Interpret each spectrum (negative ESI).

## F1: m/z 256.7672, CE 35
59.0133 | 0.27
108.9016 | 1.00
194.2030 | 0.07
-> Likely inorganic or metal-containing ion. This scan alone may not settle the call. Confidence 0.78. The spectrum may be mixed. Observed at 47 s.

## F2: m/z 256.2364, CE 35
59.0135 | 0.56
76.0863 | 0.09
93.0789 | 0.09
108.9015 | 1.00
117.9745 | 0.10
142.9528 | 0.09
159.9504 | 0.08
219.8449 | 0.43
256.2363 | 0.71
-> Composition C16H31O2-; not identified further. The selected precursor is its M+1 isotope peak. The spectrum may be mixed. Observed at 48 s.

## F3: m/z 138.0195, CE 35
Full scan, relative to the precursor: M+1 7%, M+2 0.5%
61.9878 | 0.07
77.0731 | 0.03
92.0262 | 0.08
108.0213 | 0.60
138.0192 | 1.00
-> Composition C6H4NO3-; not identified further. Observed at 48 s.

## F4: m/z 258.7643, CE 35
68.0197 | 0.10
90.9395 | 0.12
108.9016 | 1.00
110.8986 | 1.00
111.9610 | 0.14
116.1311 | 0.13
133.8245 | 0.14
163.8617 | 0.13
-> Likely inorganic or metal-containing ion. Confidence 0.65. Observed at 46 s.

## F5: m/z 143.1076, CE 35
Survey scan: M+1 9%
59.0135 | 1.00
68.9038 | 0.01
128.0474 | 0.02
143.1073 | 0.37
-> Ion C8H15O2-, likely [M-H]- of C8H16O2; structure open. Confidence 0.78. Observed at 44 s.
Structure candidates for C8H16O2 [M-H]-, most likely first: Hexyl acetate, CCCCCCOC(C)=O (0.25) | none of these (0.75)
Peak assignments: 59.0135 C2H3O2- loss of C6H12 | 143.1073 C8H15O2- (precursor)

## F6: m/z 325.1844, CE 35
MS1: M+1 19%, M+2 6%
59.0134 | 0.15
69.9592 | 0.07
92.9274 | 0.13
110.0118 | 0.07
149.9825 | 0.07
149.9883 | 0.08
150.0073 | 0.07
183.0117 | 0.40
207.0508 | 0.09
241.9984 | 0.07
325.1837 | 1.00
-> Tentative composition C18H29O3S-. Observed at 45 s.

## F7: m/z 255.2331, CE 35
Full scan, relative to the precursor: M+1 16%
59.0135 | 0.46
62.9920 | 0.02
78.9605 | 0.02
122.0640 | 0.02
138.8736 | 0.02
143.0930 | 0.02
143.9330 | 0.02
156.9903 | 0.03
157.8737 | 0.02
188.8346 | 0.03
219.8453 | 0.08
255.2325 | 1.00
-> Composition C16H31O2-; not identified further. This scan alone may not settle the call. Confidence 0.97. Observed at 44 s.
Structure candidates for C16H32O2 [M-H]-, most likely first: Tetradecyl acetate, CCCCCCCCCCCCCCOC(C)=O (0.11) | tetradecan-2-yl acetate, CCCCCCCCCCCCC(C)OC(C)=O (0.04) | none of these (0.85)
Peak assignments: 59.0135 C2H3O2- | 255.2325 C16H31O2- (precursor)

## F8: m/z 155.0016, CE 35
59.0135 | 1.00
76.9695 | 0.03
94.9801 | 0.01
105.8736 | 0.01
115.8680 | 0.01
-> Tentative composition C3H7O5S-. This spectrum alone may not be enough to confirm it. Confidence 0.82. Observed at 48 s.
Structure candidates for C3H8O5S [M-H]-, most likely first: LLQ, O=S(=O)(O)CC(O)CO (0.45) | 2,2-dihydroxypropane-1-sulfonic acid, CC(O)(O)CS(=O)(=O)O (0.03) | none of these (0.52)
Peak assignments: 59.0135 C2H3O2- loss of CH4O3S

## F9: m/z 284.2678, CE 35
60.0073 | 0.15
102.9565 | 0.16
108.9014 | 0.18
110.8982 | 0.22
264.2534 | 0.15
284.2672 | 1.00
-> Tentative composition C18H35O2-. The selected precursor is its M+1 isotope peak. Observed at 44 s.

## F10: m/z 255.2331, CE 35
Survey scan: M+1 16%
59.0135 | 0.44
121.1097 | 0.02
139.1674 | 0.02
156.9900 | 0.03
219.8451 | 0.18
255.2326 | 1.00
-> Tentatively Palmitic acid, CCCCCCCCCCCCCCCC(=O)O or a related isomer (C16H32O2, [M-H]-). Confidence 0.54. Observed at 50 s.
Structure candidates for C16H32O2 [M-H]-, most likely first: Palmitic acid, CCCCCCCCCCCCCCCC(=O)O (0.27) | none of these (0.73)
Peak assignments: 59.0135 C2H3O2- | 255.2326 C16H31O2- (precursor)

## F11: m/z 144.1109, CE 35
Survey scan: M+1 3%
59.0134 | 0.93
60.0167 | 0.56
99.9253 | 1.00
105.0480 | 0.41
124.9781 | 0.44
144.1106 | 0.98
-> Composition C8H15O2-; not identified further. The selected precursor is its M+1 isotope peak. Observed at 47 s.

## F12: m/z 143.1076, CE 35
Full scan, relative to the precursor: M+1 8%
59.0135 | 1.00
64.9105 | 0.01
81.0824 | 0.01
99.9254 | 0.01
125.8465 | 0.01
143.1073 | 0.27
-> Ion C8H15O2-, likely [M-H]- of C8H16O2; structure open. Confidence 0.75. Observed at 48 s.
Structure candidates for C8H16O2 [M-H]-, most likely first: Hexyl acetate, CCCCCCOC(C)=O (0.25) | none of these (0.75)
Peak assignments: 59.0135 C2H3O2- loss of C6H12 | 143.1073 C8H15O2- (precursor)

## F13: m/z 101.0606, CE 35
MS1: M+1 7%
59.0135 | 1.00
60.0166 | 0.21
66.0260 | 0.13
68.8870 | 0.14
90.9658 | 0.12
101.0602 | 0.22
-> Ion C5H9O2-, likely [M-H]- of C5H10O2; structure open. This scan alone may not settle the call. Confidence 0.86. Observed at 47 s.
Structure candidates for C5H10O2 [M-H]-, most likely first: Propyl acetate, CCCOC(C)=O (0.14) | Isopropyl acetate, CC(=O)OC(C)C (0.05) | Methyl butyrate, CCCC(=O)OC (0.03) | none of these (0.78)
Peak assignments: 59.0135 C2H3O2- loss of C3H6 | 101.0602 C5H9O2- (precursor)

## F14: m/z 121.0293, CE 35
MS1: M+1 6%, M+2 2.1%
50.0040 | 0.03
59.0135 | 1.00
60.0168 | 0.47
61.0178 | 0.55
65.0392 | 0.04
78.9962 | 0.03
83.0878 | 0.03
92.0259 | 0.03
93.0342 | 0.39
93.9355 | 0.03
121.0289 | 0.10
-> Ion C7H5O2-, likely [M-H]- of C7H6O2; structure open. Observed at 46 s.

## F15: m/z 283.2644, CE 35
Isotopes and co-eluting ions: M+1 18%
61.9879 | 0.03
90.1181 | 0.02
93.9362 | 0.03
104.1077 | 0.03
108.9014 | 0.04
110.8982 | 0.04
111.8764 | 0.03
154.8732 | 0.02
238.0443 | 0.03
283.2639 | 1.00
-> Tentative composition C18H35O2-. Observed at 44 s.

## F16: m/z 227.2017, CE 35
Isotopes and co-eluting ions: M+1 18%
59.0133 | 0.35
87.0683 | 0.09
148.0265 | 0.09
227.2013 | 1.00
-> Ion C14H27O2-, likely [M-H]- of C14H28O2; structure open. Confidence 0.79. Observed at 46 s.
Structure candidates for C14H28O2 [M-H]-, most likely first: Dodecyl acetate, CCCCCCCCCCCCOC(C)=O (0.25) | dodecan-6-yl acetate, CCCCCCC(CCCCC)OC(C)=O (0.04) | 10-methylundecyl acetate, CC(=O)OCCCCCCCCCC(C)C (0.03) | none of these (0.68)
Peak assignments: 59.0133 C2H3O2- | 227.2013 C14H27O2- (precursor)

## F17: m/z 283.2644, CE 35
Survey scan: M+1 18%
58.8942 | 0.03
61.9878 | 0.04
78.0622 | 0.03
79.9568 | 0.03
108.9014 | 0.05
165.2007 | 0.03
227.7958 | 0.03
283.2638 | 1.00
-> Tentative composition C18H35O2-. Observed at 50 s.

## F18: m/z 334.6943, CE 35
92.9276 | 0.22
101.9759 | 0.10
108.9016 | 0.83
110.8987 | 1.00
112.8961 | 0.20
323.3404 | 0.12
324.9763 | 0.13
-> Likely inorganic or metal-containing ion. Confidence 0.80. Observed at 47 s.

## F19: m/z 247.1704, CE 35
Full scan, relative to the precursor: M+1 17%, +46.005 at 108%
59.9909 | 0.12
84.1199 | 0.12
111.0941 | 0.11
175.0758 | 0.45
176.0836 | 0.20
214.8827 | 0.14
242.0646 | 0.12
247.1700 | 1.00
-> Tentative composition C16H23O2-. Confidence 0.81. Observed at 47 s.
Structure candidates for C16H24O2 [M-H]-, most likely first: 2,5-bis(2-methylbutan-2-yl)cyclohexa-2,5-diene-1,4-dione, CCC(C)(C)C1=CC(=O)C(C(C)(C)CC)=CC1=O (0.07) | Cc1cc(C(C)(C)CC(C)(C)C)cc(C=O)c1O (0.05) | COCc1cc(O)cc(C2(C)CCCC2(C)C)c1 (in silico) (0.03) | none of these (0.85)
Peak assignments: 175.0758 C11H11O2- loss of C5H12 | 176.0836 C11H12O2-• | 247.1700 C16H23O2- (precursor)

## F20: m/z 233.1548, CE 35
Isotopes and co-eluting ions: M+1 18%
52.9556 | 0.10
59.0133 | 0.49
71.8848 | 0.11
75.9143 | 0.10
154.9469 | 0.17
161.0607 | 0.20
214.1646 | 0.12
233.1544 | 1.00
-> Composition C15H21O2-; not identified further. This scan alone may not settle the call. Confidence 0.97. Observed at 48 s.
Peak assignments: 59.0133 C2H3O2- | 161.0607 C10H9O2- loss of C5H12 | 233.1544 C15H21O2- (precursor)

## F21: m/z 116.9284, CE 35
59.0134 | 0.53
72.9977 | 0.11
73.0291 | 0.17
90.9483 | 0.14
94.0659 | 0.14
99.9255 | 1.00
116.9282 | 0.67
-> Unassigned. Observed at 43 s.

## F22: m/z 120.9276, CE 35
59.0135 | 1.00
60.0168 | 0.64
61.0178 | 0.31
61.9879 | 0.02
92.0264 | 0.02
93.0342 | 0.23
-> Unassigned. The spectrum may be mixed. Observed at 49 s.

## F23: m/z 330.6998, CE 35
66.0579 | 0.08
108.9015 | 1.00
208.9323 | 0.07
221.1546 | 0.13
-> Likely inorganic or metal-containing ion. Confidence 0.65. Observed at 49 s.

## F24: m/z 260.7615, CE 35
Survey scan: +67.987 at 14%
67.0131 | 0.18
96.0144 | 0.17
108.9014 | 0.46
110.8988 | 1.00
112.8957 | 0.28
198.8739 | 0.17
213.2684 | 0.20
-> Likely inorganic or metal-containing ion. This scan alone may not settle the call. Confidence 0.78. Observed at 47 s.

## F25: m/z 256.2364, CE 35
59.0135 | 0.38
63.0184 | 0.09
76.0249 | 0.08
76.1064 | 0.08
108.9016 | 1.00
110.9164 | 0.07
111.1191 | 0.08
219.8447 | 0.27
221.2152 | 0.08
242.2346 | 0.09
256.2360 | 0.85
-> Composition C16H31O2-; not identified further. The selected precursor is its M+1 isotope peak. The spectrum may be mixed. Observed at 43 s.

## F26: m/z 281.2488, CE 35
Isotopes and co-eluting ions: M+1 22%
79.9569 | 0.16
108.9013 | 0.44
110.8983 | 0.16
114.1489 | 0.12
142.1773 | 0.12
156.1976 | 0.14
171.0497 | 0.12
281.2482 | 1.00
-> Tentative composition C18H33O2-. Much of the strong signal is not assigned to this ion. Observed at 49 s.

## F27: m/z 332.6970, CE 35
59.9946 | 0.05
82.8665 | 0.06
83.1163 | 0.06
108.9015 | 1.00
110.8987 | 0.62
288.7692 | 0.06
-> Likely inorganic or metal-containing ion. This scan alone may not settle the call. Confidence 0.78. Observed at 46 s.

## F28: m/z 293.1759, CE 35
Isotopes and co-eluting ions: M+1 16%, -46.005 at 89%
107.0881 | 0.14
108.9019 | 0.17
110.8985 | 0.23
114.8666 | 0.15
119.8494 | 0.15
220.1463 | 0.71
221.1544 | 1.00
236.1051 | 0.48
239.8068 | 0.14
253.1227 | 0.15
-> Composition C17H25O4-; not identified further. This scan alone may not settle the call. Confidence 0.98. Observed at 43 s.
Peak assignments: 220.1463 C14H20O2-• | 221.1544 C14H21O2- loss of C3H4O2 | 236.1051 C13H16O4-•

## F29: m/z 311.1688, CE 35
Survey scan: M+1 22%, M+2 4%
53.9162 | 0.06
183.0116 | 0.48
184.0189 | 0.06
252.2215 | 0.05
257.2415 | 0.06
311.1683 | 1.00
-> Ion C17H27O3S-, likely [M-H]- of C17H28O3S; structure open. Confidence 0.84. Observed at 47 s.
Structure candidates for C17H28O3S [M-H]-, most likely first: C11-LAS, CCCCCCC(CCCC)c1ccc(S(=O)(=O)O)cc1 (0.28) | 4-undecan-3-ylbenzenesulfonic acid, CCCCCCCCC(CC)c1ccc(S(=O)(=O)O)cc1 (0.22) | 4-undecylbenzenesulfonic acid, CCCCCCCCCCCc1ccc(S(=O)(=O)O)cc1 (0.15) | 4-undecan-2-ylbenzenesulfonic acid, CCCCCCCCCC(C)c1ccc(S(=O)(=O)O)cc1 (0.06) | none of these (0.29)
Peak assignments: 183.0116 C8H7O3S- | 184.0189 C8H8O3S-• | 311.1683 C17H27O3S- (precursor)

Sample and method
Organism or sample type: Vibrio cholerae
Mass spectrometer: Thermo Fusion Orbitrap
Study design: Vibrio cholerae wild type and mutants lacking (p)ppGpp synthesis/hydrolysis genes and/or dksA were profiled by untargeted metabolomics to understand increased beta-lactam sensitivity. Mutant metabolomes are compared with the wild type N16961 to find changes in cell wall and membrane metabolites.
Strain: N16961 background
Material: bacterial cells
Method: hilic neg
This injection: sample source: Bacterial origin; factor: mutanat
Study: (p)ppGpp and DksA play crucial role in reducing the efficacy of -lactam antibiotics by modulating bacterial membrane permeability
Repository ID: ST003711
